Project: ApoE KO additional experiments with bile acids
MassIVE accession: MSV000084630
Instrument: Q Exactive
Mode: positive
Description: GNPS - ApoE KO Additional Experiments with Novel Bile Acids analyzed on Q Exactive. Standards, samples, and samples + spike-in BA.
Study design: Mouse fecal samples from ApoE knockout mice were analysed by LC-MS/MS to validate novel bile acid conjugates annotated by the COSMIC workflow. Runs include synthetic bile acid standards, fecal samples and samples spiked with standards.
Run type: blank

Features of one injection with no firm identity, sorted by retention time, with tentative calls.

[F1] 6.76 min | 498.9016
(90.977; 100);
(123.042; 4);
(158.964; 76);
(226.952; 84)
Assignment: Reads as salt cluster ion (C7H3O10F6Na6+). Confidence 0.96.

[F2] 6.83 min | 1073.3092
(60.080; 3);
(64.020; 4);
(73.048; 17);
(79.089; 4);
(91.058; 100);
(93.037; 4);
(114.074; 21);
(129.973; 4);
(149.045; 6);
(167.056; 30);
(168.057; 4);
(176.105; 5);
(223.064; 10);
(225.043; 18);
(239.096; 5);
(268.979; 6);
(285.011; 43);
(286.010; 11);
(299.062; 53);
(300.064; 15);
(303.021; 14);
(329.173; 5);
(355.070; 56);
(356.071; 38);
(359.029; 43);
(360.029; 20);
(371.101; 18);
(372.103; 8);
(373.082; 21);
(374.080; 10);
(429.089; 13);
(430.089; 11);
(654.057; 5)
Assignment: Reads as siloxane background ion. Confidence 0.95.

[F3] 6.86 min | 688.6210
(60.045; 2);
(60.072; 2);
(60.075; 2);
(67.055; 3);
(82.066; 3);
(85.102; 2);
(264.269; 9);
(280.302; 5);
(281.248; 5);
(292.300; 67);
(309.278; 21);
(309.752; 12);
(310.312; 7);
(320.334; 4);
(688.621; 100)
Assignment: A weak lead: Cer 42:1;O3, C42H83NO4, [M+Na]+. Confidence 0.52.
Assigned peaks: 82.066 = C5H8N+ | 264.269 = C18H34N+ | 280.302 = C19H38N+ | 281.248 = C18H33O2+ | 310.312 = C20H40NO+ | 320.334 = C22H42N+ | 688.621 = precursor

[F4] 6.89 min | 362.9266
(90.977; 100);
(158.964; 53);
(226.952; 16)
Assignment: Reads as salt cluster ion (C5H5O10Na6+). Confidence 0.94.

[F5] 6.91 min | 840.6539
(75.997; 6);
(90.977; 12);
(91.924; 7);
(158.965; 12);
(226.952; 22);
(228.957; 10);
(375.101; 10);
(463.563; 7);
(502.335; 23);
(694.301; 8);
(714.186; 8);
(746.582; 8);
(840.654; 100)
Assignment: Composition C46H91NNaO10+; not identified further. This ion alone may not settle the call.

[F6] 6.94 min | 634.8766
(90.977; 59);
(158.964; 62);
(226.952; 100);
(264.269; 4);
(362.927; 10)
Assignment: Reads as inorganic or metal-containing ion. Confidence 0.80.

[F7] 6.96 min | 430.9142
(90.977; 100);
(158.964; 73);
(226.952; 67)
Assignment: Reads as salt cluster ion (C6H6O12Na7+). Confidence 0.84.

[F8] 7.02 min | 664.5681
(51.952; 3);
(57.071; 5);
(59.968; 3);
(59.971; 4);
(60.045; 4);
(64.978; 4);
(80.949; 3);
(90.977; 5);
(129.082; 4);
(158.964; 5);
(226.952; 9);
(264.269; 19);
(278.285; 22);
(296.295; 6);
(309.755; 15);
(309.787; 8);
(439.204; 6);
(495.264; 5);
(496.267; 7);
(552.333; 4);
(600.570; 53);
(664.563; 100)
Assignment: By mass alone: 60.045 C2H6NO+, 57.071 C4H9+. Candidate ion formulas, none certain: C44H74NO3+, score 0.34.
